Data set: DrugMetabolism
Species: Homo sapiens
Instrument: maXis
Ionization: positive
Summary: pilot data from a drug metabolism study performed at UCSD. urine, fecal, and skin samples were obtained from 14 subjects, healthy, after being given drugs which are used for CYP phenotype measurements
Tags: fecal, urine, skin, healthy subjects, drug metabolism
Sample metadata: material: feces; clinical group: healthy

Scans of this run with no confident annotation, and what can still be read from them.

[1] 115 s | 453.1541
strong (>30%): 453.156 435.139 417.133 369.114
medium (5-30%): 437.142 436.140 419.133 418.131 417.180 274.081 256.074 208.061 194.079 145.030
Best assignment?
Mass differences fit H2O to 435.139, 2 H2O to 417.133.

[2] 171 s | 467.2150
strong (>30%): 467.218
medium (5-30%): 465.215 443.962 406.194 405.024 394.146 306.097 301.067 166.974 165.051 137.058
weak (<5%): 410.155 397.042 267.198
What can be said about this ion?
Likely formula C24H32N2O6 ([M+Na]+, ion C24H32N2NaO6+). Class: Phenols. Another ion of the same compound would help confirm this. (p = 0.88).
Fragment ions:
410.155 = C21H25NNaO6+
406.194 = C23H29NNaO4+
306.097 = C15H16NO6+

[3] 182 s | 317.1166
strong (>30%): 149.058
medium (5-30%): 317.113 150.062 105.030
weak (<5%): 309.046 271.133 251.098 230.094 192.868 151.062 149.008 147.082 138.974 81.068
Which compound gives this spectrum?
Ranked ion formulas (unconfirmed): C13H21N2O5S+ (score 0.09, explains 75%).
